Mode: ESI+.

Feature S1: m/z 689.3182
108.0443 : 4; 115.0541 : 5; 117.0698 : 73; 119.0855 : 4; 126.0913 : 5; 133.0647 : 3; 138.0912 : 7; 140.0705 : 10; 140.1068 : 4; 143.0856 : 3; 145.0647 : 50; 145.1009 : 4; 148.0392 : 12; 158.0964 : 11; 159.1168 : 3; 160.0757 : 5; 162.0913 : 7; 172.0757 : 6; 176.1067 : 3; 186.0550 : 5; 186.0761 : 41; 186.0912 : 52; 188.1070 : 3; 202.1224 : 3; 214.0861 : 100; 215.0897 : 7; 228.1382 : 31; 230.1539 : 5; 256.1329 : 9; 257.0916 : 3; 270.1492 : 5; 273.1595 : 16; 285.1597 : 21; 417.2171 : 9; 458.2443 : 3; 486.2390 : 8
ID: Small ions: 158.0964 C11H12N+, 140.0705 C7H10NO2+, 138.0912 C8H12NO+, 117.0698 C9H9+. Candidate ion formulas, none certain: C38H49N4O4S2+ (100% of fragment height). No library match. Retention 321 s.

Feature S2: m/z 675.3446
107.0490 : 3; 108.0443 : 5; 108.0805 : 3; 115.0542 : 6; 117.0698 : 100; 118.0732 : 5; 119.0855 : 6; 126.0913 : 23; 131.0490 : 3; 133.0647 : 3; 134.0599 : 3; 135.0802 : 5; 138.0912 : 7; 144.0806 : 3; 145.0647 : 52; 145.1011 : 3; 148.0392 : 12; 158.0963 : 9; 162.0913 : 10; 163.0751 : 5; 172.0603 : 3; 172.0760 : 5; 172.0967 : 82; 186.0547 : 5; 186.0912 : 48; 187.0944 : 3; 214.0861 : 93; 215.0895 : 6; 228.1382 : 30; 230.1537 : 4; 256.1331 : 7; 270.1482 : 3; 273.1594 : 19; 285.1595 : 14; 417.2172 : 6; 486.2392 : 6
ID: Small ions: 172.0967 C8H14NO3+, 158.0963 C11H12N+, 138.0912 C8H12NO+, 126.0913 C7H12NO+, 119.0855 C9H11+, 117.0698 C9H9+, 115.0542 C9H7+. Candidate ion formulas, none certain: C30H51N4O13+ (97% of fragment height). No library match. Retention 323 s.

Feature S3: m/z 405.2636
101.0596 : 14 "C5H9O2+"; 105.0699 : 21 "C8H9+"; 107.0855 : 41 "C8H11+"; 109.0648 : 34 "C7H9O+"; 109.1012 : 95 "C8H13+"; 111.0803 : 12 "C7H11O+"; 113.0597 : 19 "C6H9O2+"; 115.0753 : 12 "C6H11O2+"; 119.0855 : 22 "C9H11+"; 121.0647 : 13 "C8H9O+"; 121.1011 : 67 "C9H13+"; 123.0805 : 38; 123.1168 : 100 "C9H15+"; 127.1116 : 13 "C8H15O+"; 131.0854 : 18 "C10H11+"; 133.1010 : 23 "C10H13+"; 135.0802 : 14 "C9H11O+"; 135.1168 : 12 "C10H15+"; 139.0752 : 14 "C8H11O2+"; 145.1012 : 12 "C11H13+"; 147.1168 : 23 "C11H15+"; 149.0960 : 42 "C10H13O+"; 151.1118 : 52 "C10H15O+"; 157.1012 : 24 "C12H13+"; 159.1166 : 22 "C12H15+"; 159.1492 : 22; 169.0859 : 13 "C9H13O3+"; 169.1335 : 23; 175.1117 : 41 "C12H15O+"; 175.1480 : 14 "C13H19+"; 177.0910 : 26 "C11H13O2+"; 179.1064 : 10 "C11H15O2+"; 193.1586 : 75 "C13H21O+"; 195.1015 : 13 "C11H15O3+"; 203.1063 : 19 "C13H15O2+"; 221.1169 : 11 "C13H17O3+"
ID: Tentative composition C24H37O5+. (p = 0.79). Retention 326 s.

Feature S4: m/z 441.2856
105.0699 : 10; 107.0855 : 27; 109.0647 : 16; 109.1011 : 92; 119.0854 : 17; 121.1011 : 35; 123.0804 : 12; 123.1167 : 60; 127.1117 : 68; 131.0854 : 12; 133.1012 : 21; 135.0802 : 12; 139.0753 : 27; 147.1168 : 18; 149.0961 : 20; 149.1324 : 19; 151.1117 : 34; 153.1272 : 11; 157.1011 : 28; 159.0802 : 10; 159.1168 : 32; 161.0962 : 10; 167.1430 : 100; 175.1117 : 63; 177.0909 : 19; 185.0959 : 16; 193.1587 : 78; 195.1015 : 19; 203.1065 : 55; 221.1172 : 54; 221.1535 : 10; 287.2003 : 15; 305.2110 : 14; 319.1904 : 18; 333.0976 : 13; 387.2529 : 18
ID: Precursor loses 3 H2O to 387.2529. Candidate ion formulas, none certain: C25H37N4O3+ (100% of fragment height); C24H41O7+ (100% of fragment height). If right, neutral C25H36N4O3, [M+H]+. If C25H37N4O3+: fragment formulas: 387.2529 C25H31N4+, 305.2110 C19H29O3+, 287.2003 C19H27O2+, 221.1535 C14H21O2+, 221.1172 C13H17O3+, 203.1065 C13H15O2+, 195.1015 C11H15O3+, 193.1587 C13H21O+, 185.0959 C13H13O+, 177.0909 C11H13O2+, 175.1117 C12H15O+, 167.1430 C11H19O+, 161.0962 C11H13O+, 159.1168 C12H15+, 159.0802 C11H11O+, 157.1011 C12H13+, 153.1272 C10H17O+, 151.1117 C10H15O+, 149.1324 C11H17+, 149.0961 C10H13O+, 147.1168 C11H15+, 139.0753 C8H11O2+, 135.0802 C9H11O+, 133.1012 C10H13+, 131.0854 C10H11+, 127.1117 C8H15O+, 123.1167 C9H15+, 121.1011 C9H13+, 119.0854 C9H11+, 109.1011 C8H13+, 109.0647 C7H9O+, 107.0855 C8H11+, 105.0699 C8H9+. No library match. Retention 327 s.

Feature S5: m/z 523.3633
105.0698 : 19 "C8H9+"; 107.0855 : 24 "C8H11+"; 109.0649 : 13 "C7H9O+"; 109.1012 : 27 "C8H13+"; 111.0802 : 20 "C7H11O+"; 117.0698 : 36 "C9H9+"; 119.0855 : 40 "C9H11+"; 121.1011 : 28 "C9H13+"; 123.0804 : 25; 123.1166 : 20 "C9H15+"; 125.0597 : 27 "C7H9O2+"; 125.0961 : 15 "C8H13O+"; 131.0857 : 29 "C10H11+"; 133.1012 : 23 "C10H13+"; 135.1167 : 15 "C10H15+"; 137.0961 : 16 "C9H13O+"; 143.0702 : 25 "C7H11O3+"; 145.0646 : 36 "C10H9O+"; 145.1011 : 17 "C11H13+"; 147.1167 : 100 "C11H15+"; 149.1327 : 31 "C11H17+"; 159.1167 : 26 "C12H15+"; 161.1324 : 13 "C12H17+"; 167.1427 : 13 "C11H19O+"; 169.0860 : 15 "C9H13O3+"; 173.1321 : 17 "C13H17+"; 175.1482 : 17 "C13H19+"; 185.1324 : 30 "C14H17+"; 189.1638 : 22 "C14H21+"; 199.1484 : 20 "C15H19+"; 203.1429 : 20 "C14H19O+"; 219.1379 : 17 "C14H19O2+"; 227.1430 : 18 "C16H19O+"; 228.1379 : 13; 245.1536 : 56 "C16H21O2+"; 263.1638 : 24 "C16H23O3+"
ID: Tentative composition C30H51O7+. (p = 0.54). Retention 328 s.

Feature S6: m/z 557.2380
187.1118 : 3; 203.1065 : 2; 205.1223 : 2; 215.1065 : 5 "C14H15O2+"; 233.1172 : 13 "C14H17O3+"; 243.1013 : 4; 261.1120 : 26 "C15H17O4+"; 262.1155 : 2; 279.1226 : 100 "C15H19O5+"; 280.1259 : 9; 465.2263 : 3; 493.2222 : 2; 539.2277 : 3
ID: Tentative composition C30H37O10+. (p = 0.78). Retention 333 s.

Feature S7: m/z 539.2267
107.0854 : 4; 109.0648 : 2; 113.0595 : 3; 115.0754 : 2; 123.0803 : 5; 133.1013 : 2; 173.0961 : 3; 175.1117 : 3; 187.1116 : 6 "C13H15O+"; 189.0907 : 2; 193.1219 : 2; 201.0911 : 2; 203.1066 : 2; 205.1221 : 3; 215.1067 : 7 "C14H15O2+"; 219.1013 : 5 "C13H15O3+"; 233.1171 : 24 "C14H17O3+"; 243.1017 : 6 "C15H15O3+"; 261.1119 : 42 "C15H17O4+"; 262.1155 : 3; 279.1226 : 100 "C15H19O5+"; 280.1255 : 8; 465.2260 : 4 "C28H33O6+"; 539.2247 : 4 "precursor"
ID: C30H35O9+; most likely C30H34O9 as [M+H]+. No structure assigned. (p = 0.76). Retention 334 s.
Possible structures for C30H34O9 [M+H]+ (probability): 0.13 C=C1C(=O)OC(C2=C(C)C(OC3CC(=O)C(C4OC(=O)C(=C)C4CCC(C)=O)=C3C)CC2=O)C1CCC(C)=O | 0.87 something else

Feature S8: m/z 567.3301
107.0856 : 13 "C8H11+"; 109.1011 : 14 "C8H13+"; 121.1011 : 20 "C9H13+"; 123.0803 : 14; 123.1166 : 9 "C9H15+"; 125.0960 : 35 "C8H13O+"; 131.0855 : 9 "C10H11+"; 135.0802 : 16 "C9H11O+"; 137.0960 : 14 "C9H13O+"; 143.1067 : 20 "C8H15O2+"; 145.1012 : 11 "C11H13+"; 147.1167 : 9 "C11H15+"; 149.0961 : 18 "C10H13O+"; 157.1012 : 20 "C12H13+"; 159.0804 : 10 "C11H11O+"; 159.1169 : 11 "C12H15+"; 161.0961 : 21 "C11H13O+"; 171.1169 : 15 "C13H15+"; 173.0963 : 9 "C12H13O+"; 173.1324 : 10 "C13H17+"; 175.0752 : 17 "C11H11O2+"; 177.0545 : 90 "C10H9O3+"; 179.0700 : 24 "C10H11O3+"; 179.1429 : 12 "C12H19O+"; 187.0753 : 21 "C12H11O2+"; 201.0907 : 10 "C13H13O2+"; 201.1275 : 11 "C14H17O+"; 227.1066 : 100 "C15H15O2+"; 228.1097 : 10; 229.1223 : 12 "C15H17O2+"; 239.1067 : 11 "C16H15O2+"; 245.1171 : 23 "C15H17O3+"; 275.2007 : 10 "C18H27O2+"; 323.1640 : 11 "C21H23O3+"; 331.1686 : 15 "C23H23O2+"; 349.1791 : 14 "C23H25O3+"
ID: C34H47O7+; most likely C34H46O7 as [M+H]+. No structure assigned. (p = 0.86). Retention 337 s.

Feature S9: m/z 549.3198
107.0491 : 15 "C7H7O+"; 107.0855 : 10 "C8H11+"; 109.1011 : 13 "C8H13+"; 117.0699 : 43 "C9H9+"; 119.0856 : 15 "C9H11+"; 121.1013 : 13 "C9H13+"; 123.0803 : 23; 125.0960 : 28 "C8H13O+"; 131.0854 : 11 "C10H11+"; 135.0805 : 12 "C9H11O+"; 137.0959 : 9 "C9H13O+"; 143.1068 : 23 "C8H15O2+"; 145.0648 : 100 "C10H9O+"; 145.1011 : 15 "C11H13+"; 147.1167 : 9 "C11H15+"; 149.0963 : 15 "C10H13O+"; 157.1013 : 22 "C12H13+"; 161.0962 : 17 "C11H13O+"; 167.1067 : 14 "C10H15O2+"; 171.1167 : 10 "C13H15+"; 173.0961 : 9 "C12H13O+"; 175.0752 : 14 "C11H11O2+"; 177.0546 : 85 "C10H9O3+"; 179.0702 : 27 "C10H11O3+"; 187.0752 : 10 "C12H11O2+"; 201.1273 : 11 "C14H17O+"; 219.1380 : 13 "C14H19O2+"; 227.1066 : 54 "C15H15O2+"; 228.1381 : 9; 257.1172 : 10 "C16H17O3+"; 260.1283 : 27; 305.1535 : 14 "C21H21O2+"; 323.1638 : 11 "C21H23O3+"; 331.1689 : 15 "C23H23O2+"; 349.1800 : 9 "C23H25O3+"; 519.3104 : 10 "C33H43O5+"
ID: Tentative composition C34H45O6+. (p = 0.72). Retention 337 s.

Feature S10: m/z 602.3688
101.0597 : 8 "C5H9O2+"; 107.0855 : 11 "C8H11+"; 121.1011 : 10 "C9H13+"; 125.0960 : 47 "C8H13O+"; 131.0854 : 8 "C10H11+"; 135.0804 : 14 "C9H11O+"; 143.1066 : 63 "C8H15O2+"; 145.1011 : 11 "C11H13+"; 147.1169 : 7 "C11H15+"; 149.0961 : 16 "C10H13O+"; 157.1012 : 13 "C12H13+"; 159.1167 : 9 "C12H15+"; 161.0960 : 19 "C11H13O+"; 167.1065 : 10 "C10H15O2+"; 171.1167 : 8 "C13H15+"; 175.0753 : 11 "C11H11O2+"; 177.0545 : 100 "C10H9O3+"; 179.0702 : 29 "C10H11O3+"; 187.0751 : 15 "C12H11O2+"; 201.0909 : 8 "C13H13O2+"; 201.1263 : 7 "C14H17O+"; 205.0860 : 8 "C12H13O3+"; 219.1380 : 13 "C14H19O2+"; 227.1065 : 50 "C15H15O2+"; 237.1481 : 10 "C14H21O3+"; 239.1065 : 11 "C16H15O2+"; 241.1223 : 11 "C16H17O2+"; 245.1171 : 22 "C15H17O3+"; 257.1172 : 16 "C16H17O3+"; 275.2004 : 10 "C18H27O2+"; 305.1534 : 22 "C21H21O2+"; 323.1640 : 27 "C21H23O3+"; 331.1689 : 12 "C23H23O2+"; 349.1797 : 14; 447.2525 : 9; 501.2988 : 8 "C33H41O4+"
ID: Tentative composition C34H52NO8+. This ion alone may not settle the call. (p = 0.79). Retention 338 s.

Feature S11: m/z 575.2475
201.1234 : 2; 215.1068 : 3; 219.1017 : 2; 233.1173 : 10 "C14H17O3+"; 243.1012 : 3; 243.1341 : 3; 261.1121 : 29 "C15H17O4+"; 279.1227 : 100 "C15H19O5+"; 280.1259 : 8; 465.2275 : 3; 539.2275 : 13 "C30H35O9+"; 540.2307 : 4
ID: Tentative composition C30H39O11+. (p = 0.70). Retention 338 s.

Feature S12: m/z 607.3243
107.0493 : 1; 107.0854 : 1 "C8H11+"; 109.0648 : 1; 109.1013 : 1; 113.0598 : 1 "C6H9O2+"; 117.0700 : 1; 119.0853 : 1; 121.1011 : 1; 123.0416 : 1 "C5H8NaO2+"; 123.0804 : 1; 135.0803 : 1; 145.1010 : 1; 153.0913 : 1; 155.1068 : 1; 167.0701 : 1; 169.0854 : 1; 211.1331 : 1; 222.1224 : 1; 249.1460 : 1; 255.1202 : 1 "C11H20NaO5+"; 268.1062 : 1; 269.1147 : 1; 329.1580 : 1; 345.2034 : 1 "C19H30NaO4+"; 361.1985 : 21 "C19H30NaO5+"; 362.2017 : 2; 363.2152 : 1; 381.1678 : 4 "C21H26NaO5+"; 589.3132 : 2 "C34H46NaO7+"; 607.3240 : 100 "precursor"
ID: Tentative composition C34H48NaO8+. (p = 0.81). Retention 339 s.

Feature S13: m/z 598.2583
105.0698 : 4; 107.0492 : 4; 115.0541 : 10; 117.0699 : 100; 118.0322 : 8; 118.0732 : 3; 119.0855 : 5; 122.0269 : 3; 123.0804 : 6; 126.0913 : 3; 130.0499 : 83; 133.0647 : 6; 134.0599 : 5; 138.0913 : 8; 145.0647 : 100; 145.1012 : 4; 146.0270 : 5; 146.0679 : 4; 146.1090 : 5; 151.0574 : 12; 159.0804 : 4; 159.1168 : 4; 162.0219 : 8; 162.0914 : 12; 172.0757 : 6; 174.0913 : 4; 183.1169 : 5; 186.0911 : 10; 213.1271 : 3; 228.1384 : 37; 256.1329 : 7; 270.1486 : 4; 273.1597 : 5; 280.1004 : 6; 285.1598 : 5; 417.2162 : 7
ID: Small ions: 138.0913 C8H12NO+, 130.0499 C5H8NO3+, 117.0699 C9H9+, 115.0541 C9H7+. No formula scored well. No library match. Retention 344 s.

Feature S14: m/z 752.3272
105.0699 : 6 "C8H9+"; 107.0492 : 9 "C7H7O+"; 108.0443 : 8 "C6H6NO+"; 117.0699 : 66 "C9H9+"; 123.0805 : 11; 126.0551 : 6 "C6H8NO2+"; 126.0914 : 10 "C7H12NO+"; 133.0649 : 6 "C9H9O+"; 138.0913 : 22 "C8H12NO+"; 144.0809 : 7 "C10H10N+"; 145.0648 : 71 "C10H9O+"; 146.1091 : 6; 148.0394 : 14 "C8H6NO2+"; 158.0964 : 9 "C11H12N+"; 160.0758 : 8 "C10H10NO+"; 162.0914 : 12 "C10H12NO+"; 172.0755 : 11 "C11H10NO+"; 183.1171 : 7 "C14H15+"; 186.0914 : 58 "C12H12NO+"; 188.0709 : 6 "C11H10NO2+"; 201.1271 : 8 "C14H17O+"; 214.0863 : 100 "C13H12NO2+"; 214.1225 : 6 "C14H16NO+"; 221.0928 : 6 "C11H13N2O3+"; 228.1384 : 54 "C15H18NO+"; 229.1417 : 12; 256.1331 : 16 "C16H18NO2+"; 257.0927 : 6 "C14H13N2O3+"; 267.0980 : 22 "C12H15N2O5+"; 270.1489 : 13 "C17H20NO2+"; 273.1596 : 20 "C16H21N2O2+"; 285.1599 : 34 "C17H21N2O2+"; 349.1917 : 7 "C22H25N2O2+"; 417.2169 : 15 "C26H29N2O3+"; 458.2439 : 8 "C28H32N3O3+"; 486.2388 : 10 "C29H32N3O4+"
ID: C41H46N5O9+; most likely C41H45N5O9 as [M+H]+. No structure assigned. (p = 0.84). Retention 345 s.

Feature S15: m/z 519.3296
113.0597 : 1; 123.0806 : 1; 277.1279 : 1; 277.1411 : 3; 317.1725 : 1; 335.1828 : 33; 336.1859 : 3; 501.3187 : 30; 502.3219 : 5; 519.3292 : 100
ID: Precursor loses H2O to 501.3187. Candidate ion formulas, none certain: C28H48NaO7+ (77% of fragment height); C29H44N4NaO3+ (80% of fragment height). If right, neutral C28H48O7, [M+Na]+. If C28H48NaO7+: fragments: 501.3187 C28H46NaO6+, 335.1828 C17H28NaO5+, 277.1411 C14H22NaO4+. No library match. Retention 352 s.

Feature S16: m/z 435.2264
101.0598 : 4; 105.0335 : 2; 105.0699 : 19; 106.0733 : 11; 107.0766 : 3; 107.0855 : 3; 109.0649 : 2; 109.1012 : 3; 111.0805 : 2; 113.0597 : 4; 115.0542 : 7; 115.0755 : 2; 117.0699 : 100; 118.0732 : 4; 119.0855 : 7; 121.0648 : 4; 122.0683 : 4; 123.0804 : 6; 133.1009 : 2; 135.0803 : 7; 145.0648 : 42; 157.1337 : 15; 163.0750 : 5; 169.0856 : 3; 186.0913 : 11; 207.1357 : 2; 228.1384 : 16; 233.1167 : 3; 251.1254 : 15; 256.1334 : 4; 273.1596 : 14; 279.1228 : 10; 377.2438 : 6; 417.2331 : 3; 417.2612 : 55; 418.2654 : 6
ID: Small ions: 157.1337 C8H17N2O+, 135.0803 C9H11O+, 119.0855 C9H11+, 117.0699 C9H9+, 115.0542 C9H7+, 105.0699 C8H9+. No formula scored well. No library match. Retention 353 s.

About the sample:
Organism: Streptomyces sp.
MS platform: Q Exactive
Study design: Culture extracts of about 100 Streptomyces strains grown on ISP-2 agar medium were profiled by untargeted LC-MS/MS to expand public MS/MS data on actinomycete natural products. The design is a survey of many strains, with no treatment comparison.
Material: culture extract
Method: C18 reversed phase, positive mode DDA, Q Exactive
Extract: methanol
Time: 14 days
Medium: ISP-2 agar
Study: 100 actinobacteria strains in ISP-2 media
